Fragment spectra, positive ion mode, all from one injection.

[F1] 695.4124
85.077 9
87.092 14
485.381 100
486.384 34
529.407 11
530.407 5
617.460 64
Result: Small ions: 87.092 C4H11N2+, 85.077 C4H9N2+. It comes off at 389 s.

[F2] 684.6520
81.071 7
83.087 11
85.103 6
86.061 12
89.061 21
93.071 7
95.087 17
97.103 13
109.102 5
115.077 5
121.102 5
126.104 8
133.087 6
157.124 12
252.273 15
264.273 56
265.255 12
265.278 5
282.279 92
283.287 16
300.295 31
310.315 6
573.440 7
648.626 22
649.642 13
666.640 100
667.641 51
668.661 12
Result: Ion formula C42H86NO5+; adduct and structure open. A better scan would help confirm this. It comes off at 395 s.

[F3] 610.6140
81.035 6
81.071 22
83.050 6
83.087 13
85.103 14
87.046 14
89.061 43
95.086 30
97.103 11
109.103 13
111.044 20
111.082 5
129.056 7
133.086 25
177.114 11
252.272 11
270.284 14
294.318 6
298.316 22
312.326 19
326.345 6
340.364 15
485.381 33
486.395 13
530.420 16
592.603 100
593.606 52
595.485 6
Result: Probably Cer 39:0;O2, C39H79NO3, as [M+H]+. It comes off at 397 s.

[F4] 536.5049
81.071 15
83.087 5 (C6H11+)
85.077 5
85.102 8
89.061 6
95.087 20
107.087 4
109.103 8
123.118 4
214.967 4
252.272 5
262.257 20
263.239 7
280.235 5
280.263 100 (C18H34NO+)
281.271 18
298.279 21
308.299 6
318.795 7
336.808 14
381.806 7
457.356 5
489.815 8
502.919 4
536.505 5 (precursor)
Result: C34H66NO3+; most likely C34H65NO3 as [M+H]+. No structure assigned. A better scan would help confirm this. (p = 0.75). It comes off at 402 s.

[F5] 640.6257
81.067 4
81.071 18
83.087 17
85.077 9
85.102 7
89.061 7
95.087 13
97.103 7
109.102 8
167.108 5 (C10H15O2+)
236.239 6
264.274 18
265.278 5
268.267 6
282.284 20
288.212 6
294.322 5
300.293 8
320.838 5
340.361 9
411.365 9
604.613 6
622.613 100 (C40H80NO3+ loss of H2O)
623.619 46
624.634 8
640.632 8 (precursor)
Result: C40H82NO4+; most likely C40H81NO4 as [M+H]+. No structure assigned. A better scan would help confirm this. (p = 0.75). It comes off at 405 s.

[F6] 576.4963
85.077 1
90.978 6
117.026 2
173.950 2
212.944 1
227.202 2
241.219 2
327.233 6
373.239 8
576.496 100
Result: Ion formula C34H67NNaO4+; adduct and structure open. This ion alone may not settle the call. It comes off at 442 s.

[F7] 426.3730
81.071 11
83.087 4
85.029 20
90.978 11
93.071 3 (C7H9+)
95.087 8
97.102 3
109.103 4
111.118 3 (C8H15+)
133.102 4
145.103 4
147.118 6
159.117 30 (C12H15+)
160.121 3
161.134 10
173.134 5
175.150 4
176.145 3
187.148 3 (C14H19+)
199.152 4
213.165 3
218.157 4
367.291 5
367.335 36 (C27H43+ loss of C2H5NO)
368.345 12 (C27H44+•)
384.362 43 (C27H46N+ loss of C2H2O)
385.368 22
426.372 100 (precursor)
Result: Best ion formula, uncertain: C29H48NO+. A better scan would help confirm this. (p = 0.75). It comes off at 454 s.

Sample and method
Listed for the study as a whole: Homo sapiens, environmental samples
MS platform: Orbitrap (Q-Exactive)
Preparation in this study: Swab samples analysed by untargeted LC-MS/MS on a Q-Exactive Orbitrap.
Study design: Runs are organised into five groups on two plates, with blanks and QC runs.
Material: swab
MassIVE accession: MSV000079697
